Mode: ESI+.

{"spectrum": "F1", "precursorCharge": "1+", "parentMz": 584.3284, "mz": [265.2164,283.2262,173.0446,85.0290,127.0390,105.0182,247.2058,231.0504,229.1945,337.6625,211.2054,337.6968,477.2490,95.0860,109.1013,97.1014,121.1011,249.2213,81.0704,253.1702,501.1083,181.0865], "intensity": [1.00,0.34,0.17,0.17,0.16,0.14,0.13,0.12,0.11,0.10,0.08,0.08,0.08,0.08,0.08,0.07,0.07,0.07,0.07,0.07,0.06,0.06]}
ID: Ranked ion formulas (unconfirmed): C26H50NO13+ (71% of fragment height). The first would be C26H46O13 as [M+NH4]+. If C26H50NO13+: assigned ions: 283.2262 C17H31O3+, 265.2164 C17H29O2+, 249.2213 C17H29O+, 247.2058 C17H27O+, 231.0504 C9H11O7+, 229.1945 C17H25+, 211.2054 C14H27O+, 181.0865 C10H13O3+, 173.0446 C7H9O5+, 127.0390 C6H7O3+, 121.1011 C9H13+, 109.1013 C8H13+, 105.0182 C3H5O4+, 97.1014 C7H13+, 95.0860 C7H11+, 85.0290 C4H5O2+, 81.0704 C6H9+. Retention 5.7 min.

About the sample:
Organism or sample type: Rohdea japonica
Acquired on: Orbitrap Fusion
Setting: botanical garden, adult live plants
Material: leaf
Title: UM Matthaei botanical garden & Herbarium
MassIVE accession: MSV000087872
